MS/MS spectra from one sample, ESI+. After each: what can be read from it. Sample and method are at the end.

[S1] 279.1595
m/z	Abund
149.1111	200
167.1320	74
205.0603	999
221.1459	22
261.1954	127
The ion is C16H23O4+. This scan alone may not settle the call. Some main peaks are unassigned, so the spectrum may be mixed. It comes off at 17.8 min.

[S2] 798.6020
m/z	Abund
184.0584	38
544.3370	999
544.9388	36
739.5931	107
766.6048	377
The ion is C45H85NO8P+. This scan alone may not settle the call. It comes off at 19.1 min.

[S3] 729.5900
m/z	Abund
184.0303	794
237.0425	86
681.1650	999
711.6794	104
Ion formula probably C41H82N2O6P+. This scan alone may not settle the call. Some main peaks are unassigned, so the spectrum may be mixed. It comes off at 18.5 min.

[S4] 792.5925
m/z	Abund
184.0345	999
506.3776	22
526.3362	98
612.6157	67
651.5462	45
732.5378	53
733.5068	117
Ion formula probably C46H83NO7P+. This scan alone may not settle the call. Some main peaks are unassigned, so the spectrum may be mixed. It comes off at 19.6 min.

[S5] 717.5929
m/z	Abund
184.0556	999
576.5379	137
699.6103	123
Ion formula probably C40H82N2O6P+. This scan alone may not settle the call. Some main peaks are unassigned, so the spectrum may be mixed. It comes off at 19.1 min.

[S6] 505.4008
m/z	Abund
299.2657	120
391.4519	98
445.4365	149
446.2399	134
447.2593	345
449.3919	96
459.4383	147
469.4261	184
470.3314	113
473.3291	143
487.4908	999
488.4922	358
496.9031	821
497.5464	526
Ion formula probably C30H53N2O4+. This scan alone may not settle the call. It comes off at 18.1 min.

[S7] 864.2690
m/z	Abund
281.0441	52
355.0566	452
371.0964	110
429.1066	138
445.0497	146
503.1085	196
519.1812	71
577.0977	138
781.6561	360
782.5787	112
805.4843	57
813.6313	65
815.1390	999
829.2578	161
Reads as siloxane background ion. This scan alone may not settle the call. It comes off at 18.7 min.

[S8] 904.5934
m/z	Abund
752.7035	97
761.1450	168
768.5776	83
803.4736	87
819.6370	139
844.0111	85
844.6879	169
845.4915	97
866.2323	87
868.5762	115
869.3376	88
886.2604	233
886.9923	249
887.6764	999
Ion formula probably C47H87NO13P+. Some main peaks are unassigned, so the spectrum may be mixed. It comes off at 16.8 min.

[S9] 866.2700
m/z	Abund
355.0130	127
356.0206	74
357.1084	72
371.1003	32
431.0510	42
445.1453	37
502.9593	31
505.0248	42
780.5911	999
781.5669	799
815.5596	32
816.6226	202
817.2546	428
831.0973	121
Reads as siloxane background ion. This scan alone may not settle the call. It comes off at 18.7 min.

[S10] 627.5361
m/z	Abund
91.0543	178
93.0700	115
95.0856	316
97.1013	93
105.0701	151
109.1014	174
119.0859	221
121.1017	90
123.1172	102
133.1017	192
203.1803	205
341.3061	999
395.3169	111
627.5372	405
Ion formula probably C41H71O4+. It comes off at 16.8 min.
Assigned peaks: 91.0543 C7H7+; 93.0700 C7H9+; 95.0856 C7H11+; 97.1013 C7H13+; 105.0701 C8H9+; 109.1014 C8H13+; 119.0859 C9H11+; 121.1017 C9H13+; 123.1172 C9H15+; 133.1017 C10H13+; 203.1803 C15H23+; 341.3061 C21H41O3+; 395.3169 C24H43O4+; 627.5372 C41H71O4+ (precursor)

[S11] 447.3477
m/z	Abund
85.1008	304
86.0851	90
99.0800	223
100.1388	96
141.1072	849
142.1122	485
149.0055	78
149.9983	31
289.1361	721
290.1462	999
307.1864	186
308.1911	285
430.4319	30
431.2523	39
Ion formula probably C28H47O4+. Some main peaks are unassigned, so the spectrum may be mixed. It comes off at 19.5 min.

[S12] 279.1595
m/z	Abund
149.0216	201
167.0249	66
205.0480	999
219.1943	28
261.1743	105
The ion is C16H23O4+. This scan alone may not settle the call. Some main peaks are unassigned, so the spectrum may be mixed. It comes off at 19.5 min.

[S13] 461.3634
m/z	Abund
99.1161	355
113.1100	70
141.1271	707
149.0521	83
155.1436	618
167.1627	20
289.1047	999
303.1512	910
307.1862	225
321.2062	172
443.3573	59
Ion formula probably C29H49O4+. Some main peaks are unassigned, so the spectrum may be mixed. It comes off at 16.8 min.

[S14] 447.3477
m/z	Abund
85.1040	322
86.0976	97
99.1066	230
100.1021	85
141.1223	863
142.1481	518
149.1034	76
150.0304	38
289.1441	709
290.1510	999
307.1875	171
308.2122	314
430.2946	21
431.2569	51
Ion formula probably C28H47O4+. Some main peaks are unassigned, so the spectrum may be mixed. It comes off at 16.8 min.

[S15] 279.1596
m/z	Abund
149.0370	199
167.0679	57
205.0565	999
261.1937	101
Ion formula probably C16H23O4+. This scan alone may not settle the call. Some main peaks are unassigned, so the spectrum may be mixed. It comes off at 17.0 min.

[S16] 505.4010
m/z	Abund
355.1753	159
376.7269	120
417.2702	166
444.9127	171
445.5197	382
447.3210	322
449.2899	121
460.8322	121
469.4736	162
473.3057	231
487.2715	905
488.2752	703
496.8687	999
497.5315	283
Ion formula probably C30H53N2O4+. This scan alone may not settle the call. Some main peaks are unassigned, so the spectrum may be mixed. It comes off at 17.8 min.

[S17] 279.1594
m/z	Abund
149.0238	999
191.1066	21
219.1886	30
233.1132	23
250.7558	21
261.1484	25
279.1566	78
Tentatively Dibutyl phthalate, CCCCOC(=O)c1ccccc1C(=O)OCCCC or a related isomer (C16H22O4, [M+H]+). Class: Benzene and substituted derivatives. It comes off at 19.9 min.
Assigned peaks: 149.0238 C8H5O3+; 279.1566 C16H23O4+ (precursor)
Candidates for C16H22O4 [M+H]+, with the chance of each: Dibutyl phthalate, CCCCOC(=O)c1ccccc1C(=O)OCCCC: 51%; Diisobutyl phthalate, CC(C)COC(=O)c1ccccc1C(=O)OCC(C)C: 7%; MEHP, CCCCC(CC)COC(=O)c1ccccc1C(=O)O: 5%; not listed: 37%

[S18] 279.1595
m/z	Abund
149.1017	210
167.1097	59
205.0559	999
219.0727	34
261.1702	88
Ion formula probably C16H23O4+. This scan alone may not settle the call. Some main peaks are unassigned, so the spectrum may be mixed. It comes off at 18.2 min.

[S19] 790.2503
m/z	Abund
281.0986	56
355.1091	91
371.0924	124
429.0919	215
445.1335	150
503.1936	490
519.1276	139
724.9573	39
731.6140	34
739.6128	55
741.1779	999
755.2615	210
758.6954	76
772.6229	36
Reads as siloxane background ion. This scan alone may not settle the call. It comes off at 17.0 min.

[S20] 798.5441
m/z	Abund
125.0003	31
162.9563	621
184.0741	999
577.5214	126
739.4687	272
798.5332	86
Likely formula C42H82NO8P ([M+K]+, ion C42H82KNO8P+). Class: Glycerophospholipids. It comes off at 20.3 min.
Assigned peaks: 162.9563 C2H5KO4P+; 577.5214 C37H69O4+; 739.4687 C39H73KO8P+

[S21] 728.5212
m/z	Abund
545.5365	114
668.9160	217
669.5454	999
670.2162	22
The ion is C38H76NNaO8P+. This scan alone may not settle the call. It comes off at 18.0 min.

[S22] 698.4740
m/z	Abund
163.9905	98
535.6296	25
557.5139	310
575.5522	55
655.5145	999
The ion is C36H70NNaO8P+. This scan alone may not settle the call. Some main peaks are unassigned, so the spectrum may be mixed. It comes off at 17.9 min.

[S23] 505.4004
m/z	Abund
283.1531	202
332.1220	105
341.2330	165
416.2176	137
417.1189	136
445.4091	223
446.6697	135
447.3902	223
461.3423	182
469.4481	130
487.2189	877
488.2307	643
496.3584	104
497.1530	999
Ion formula probably C30H53N2O4+. This scan alone may not settle the call. It comes off at 18.8 min.

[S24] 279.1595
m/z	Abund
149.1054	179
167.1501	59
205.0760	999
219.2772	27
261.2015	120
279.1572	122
The ion is C16H23O4+. This scan alone may not settle the call. Some main peaks are unassigned, so the spectrum may be mixed. It comes off at 18.9 min.

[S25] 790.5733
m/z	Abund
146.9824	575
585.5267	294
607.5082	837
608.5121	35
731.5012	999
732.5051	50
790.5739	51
Likely formula C44H82NO7P ([M+Na]+, ion C44H82NNaO7P+). Class: Glycerophospholipids. It comes off at 19.7 min.
Assigned peaks: 146.9824 C2H5NaO4P+; 585.5267 C39H69O3+; 731.5012 C41H73NaO7P+; 790.5739 C44H82NNaO7P+ (precursor)

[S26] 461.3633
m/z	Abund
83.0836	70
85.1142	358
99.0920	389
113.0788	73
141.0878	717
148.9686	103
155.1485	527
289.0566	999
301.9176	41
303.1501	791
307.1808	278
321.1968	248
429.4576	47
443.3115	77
The ion is C29H49O4+. This scan alone may not settle the call. Some main peaks are unassigned, so the spectrum may be mixed. It comes off at 17.5 min.

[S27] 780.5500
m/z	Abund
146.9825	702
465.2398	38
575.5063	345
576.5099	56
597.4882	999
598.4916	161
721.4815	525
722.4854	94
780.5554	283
A weak lead: PC 34:2, C42H80NO8P, [M+Na]+. It comes off at 18.7 min.
Assigned peaks: 146.9825 C2H5NaO4P+; 575.5063 C37H67O4+; 721.4815 C39H71NaO8P+; 780.5554 C42H80NNaO8P+ (precursor)

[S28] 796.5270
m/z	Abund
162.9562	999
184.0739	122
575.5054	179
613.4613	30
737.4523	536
Ion formula probably C42H80KNO8P+. It comes off at 18.8 min.
Assigned peaks: 162.9562 C2H5KO4P+; 575.5054 C37H67O4+; 737.4523 C39H71KO8P+

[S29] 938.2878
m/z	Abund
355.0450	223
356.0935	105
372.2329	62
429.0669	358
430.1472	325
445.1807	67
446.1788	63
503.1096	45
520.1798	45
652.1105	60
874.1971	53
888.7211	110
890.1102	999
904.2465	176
Reads as siloxane background ion. This scan alone may not settle the call. It comes off at 20.2 min.

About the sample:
Mass spectrometer: LTQ Velos ETD
Method: LC-MS/MS lipidomics, positive mode
Run type: pooled QC
Title: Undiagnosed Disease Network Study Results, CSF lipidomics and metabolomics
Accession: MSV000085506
